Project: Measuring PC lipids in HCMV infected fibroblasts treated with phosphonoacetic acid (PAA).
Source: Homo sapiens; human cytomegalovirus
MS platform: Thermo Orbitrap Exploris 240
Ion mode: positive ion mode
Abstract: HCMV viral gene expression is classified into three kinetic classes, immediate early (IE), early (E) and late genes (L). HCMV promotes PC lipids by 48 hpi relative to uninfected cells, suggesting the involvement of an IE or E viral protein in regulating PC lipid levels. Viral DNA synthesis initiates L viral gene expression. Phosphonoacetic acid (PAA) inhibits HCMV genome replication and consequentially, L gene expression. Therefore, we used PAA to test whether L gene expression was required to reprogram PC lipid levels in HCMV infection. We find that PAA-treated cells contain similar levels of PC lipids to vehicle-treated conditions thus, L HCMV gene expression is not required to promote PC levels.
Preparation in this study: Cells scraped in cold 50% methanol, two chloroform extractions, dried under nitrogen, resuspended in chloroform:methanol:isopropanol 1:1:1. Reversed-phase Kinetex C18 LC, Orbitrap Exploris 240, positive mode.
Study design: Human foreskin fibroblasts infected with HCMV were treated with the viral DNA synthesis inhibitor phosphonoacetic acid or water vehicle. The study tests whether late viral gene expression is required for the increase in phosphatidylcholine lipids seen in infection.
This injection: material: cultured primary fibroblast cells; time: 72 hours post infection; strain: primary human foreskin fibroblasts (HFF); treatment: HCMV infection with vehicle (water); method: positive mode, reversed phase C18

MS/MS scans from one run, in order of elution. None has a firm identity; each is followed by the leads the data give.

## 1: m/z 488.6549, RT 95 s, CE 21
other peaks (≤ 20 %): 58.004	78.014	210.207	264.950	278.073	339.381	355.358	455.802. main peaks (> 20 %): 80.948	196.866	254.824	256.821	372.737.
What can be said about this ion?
Reads as inorganic or metal-containing ion. Estimated probability 0.80.

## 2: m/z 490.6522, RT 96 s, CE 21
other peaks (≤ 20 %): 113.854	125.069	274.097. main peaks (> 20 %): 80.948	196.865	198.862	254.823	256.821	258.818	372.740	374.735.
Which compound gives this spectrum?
Reads as inorganic or metal-containing ion. Estimated probability 0.80.

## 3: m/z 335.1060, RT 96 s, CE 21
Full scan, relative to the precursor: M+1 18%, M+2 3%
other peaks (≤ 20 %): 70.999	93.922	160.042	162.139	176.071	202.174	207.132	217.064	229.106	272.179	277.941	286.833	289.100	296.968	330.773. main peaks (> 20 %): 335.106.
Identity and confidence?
Tentatively Penicillin G, CC1(C)SC2C(NC(=O)Cc3ccccc3)C(=O)N2C1C(=O)O or a related isomer (C16H18N2O4S, [M+H]+).

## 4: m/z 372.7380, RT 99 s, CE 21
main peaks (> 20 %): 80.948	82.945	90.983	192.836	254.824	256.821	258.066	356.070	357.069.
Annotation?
Reads as inorganic or metal-containing ion. Estimated probability 0.80.

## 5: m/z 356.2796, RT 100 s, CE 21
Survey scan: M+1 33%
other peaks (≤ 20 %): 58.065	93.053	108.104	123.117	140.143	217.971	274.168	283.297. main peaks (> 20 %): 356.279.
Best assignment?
Best ion formula, uncertain: C20H38NO4+. Estimated probability 0.84.
Chance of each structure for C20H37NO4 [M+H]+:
- 6% CCCCCCCC(C(=O)OC)C(=O)OC1CC(C)(C)NC(C)(C)C1
- 5% COC(=O)CCCCCCCCC(=O)OC1CC(C)(C)NC(C)(C)C1 (in silico)
- 4% CCC(C)(CC(C)(C)C(=O)OC)C(=O)OC1CC(C)(C)NC(C)(C)C1
- 85% other
Peak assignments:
- 58.065 C3H8N+
- 123.117 C9H15+
- 140.143 C9H18N+
- 356.279 precursor

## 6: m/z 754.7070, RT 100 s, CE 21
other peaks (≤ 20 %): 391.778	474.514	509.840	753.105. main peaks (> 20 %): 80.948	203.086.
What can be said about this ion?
Tentative formulas, best first: C50H92NO3+ (score 0.24, explains 32%).

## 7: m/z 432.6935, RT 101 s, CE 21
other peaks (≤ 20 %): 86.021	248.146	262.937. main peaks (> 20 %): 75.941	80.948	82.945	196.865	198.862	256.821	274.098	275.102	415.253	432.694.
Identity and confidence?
Reads as inorganic or metal-containing ion. This scan alone may not settle the call. Estimated probability 0.78. The spectrum may be mixed.

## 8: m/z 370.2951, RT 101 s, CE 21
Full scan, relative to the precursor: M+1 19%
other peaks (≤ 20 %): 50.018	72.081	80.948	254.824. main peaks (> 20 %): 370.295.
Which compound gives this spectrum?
Best ion formula, uncertain: C21H40NO4+.

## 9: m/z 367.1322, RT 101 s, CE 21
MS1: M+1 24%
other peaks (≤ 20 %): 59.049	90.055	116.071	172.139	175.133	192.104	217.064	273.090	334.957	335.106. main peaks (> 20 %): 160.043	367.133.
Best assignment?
Ion C17H23N2O5S+, likely [M+H]+ of C17H22N2O5S; structure open. Estimated probability 0.83.
Peak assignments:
- 59.049 C3H7O+
- 90.055 C3H8NO2+
- 116.071 C5H10NO2+
- 160.043 C6H10NO2S+
- 175.133 C9H19O3+
- 192.104 C8H18NO2S+
- 273.090 C11H17N2O4S+ loss of C6H6O
- 335.106 C16H19N2O4S+ loss of CH4O
- 367.133 precursor

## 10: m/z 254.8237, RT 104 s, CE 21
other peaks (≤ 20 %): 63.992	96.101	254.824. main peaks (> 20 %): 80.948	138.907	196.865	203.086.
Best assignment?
Reads as salt cluster ion (Cl4Na5+). Estimated probability 0.97.

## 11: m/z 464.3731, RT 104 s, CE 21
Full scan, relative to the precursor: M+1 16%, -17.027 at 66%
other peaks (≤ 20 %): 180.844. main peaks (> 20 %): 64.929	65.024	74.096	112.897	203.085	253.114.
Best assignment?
Best ion formula, uncertain: C28H50NO4+. This scan alone may not settle the call.

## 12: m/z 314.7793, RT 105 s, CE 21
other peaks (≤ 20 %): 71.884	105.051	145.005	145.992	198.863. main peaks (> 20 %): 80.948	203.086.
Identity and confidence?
Reads as inorganic or metal-containing ion. This scan alone may not settle the call. Estimated probability 0.78.

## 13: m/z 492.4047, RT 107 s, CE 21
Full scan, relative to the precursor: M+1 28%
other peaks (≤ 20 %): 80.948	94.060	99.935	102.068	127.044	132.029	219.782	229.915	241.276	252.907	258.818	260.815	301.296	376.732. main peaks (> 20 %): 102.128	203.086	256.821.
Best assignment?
Best ion formula, uncertain: C30H54NO4+.

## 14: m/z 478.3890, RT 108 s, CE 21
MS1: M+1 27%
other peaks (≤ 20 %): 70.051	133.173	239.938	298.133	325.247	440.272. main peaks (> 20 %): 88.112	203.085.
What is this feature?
Best ion formula, uncertain: C29H52NO4+.

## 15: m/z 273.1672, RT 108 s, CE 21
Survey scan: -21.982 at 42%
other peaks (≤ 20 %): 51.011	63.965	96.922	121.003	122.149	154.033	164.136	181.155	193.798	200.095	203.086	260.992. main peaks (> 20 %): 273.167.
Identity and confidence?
Best ion formula, uncertain: C12H26NaO5+. Another ion of the same compound would help confirm this.

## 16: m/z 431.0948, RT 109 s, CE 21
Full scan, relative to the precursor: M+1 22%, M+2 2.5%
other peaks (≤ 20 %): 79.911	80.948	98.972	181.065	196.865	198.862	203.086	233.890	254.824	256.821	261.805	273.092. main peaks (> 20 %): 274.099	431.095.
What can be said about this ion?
Tentative formulas, best first: C25H19O5S+ (score 0.81, explains 53%). Under C25H19O5S+: fragments: 273.092 C19H13O2+, 203.086 C16H11+, 181.065 C13H9O+.
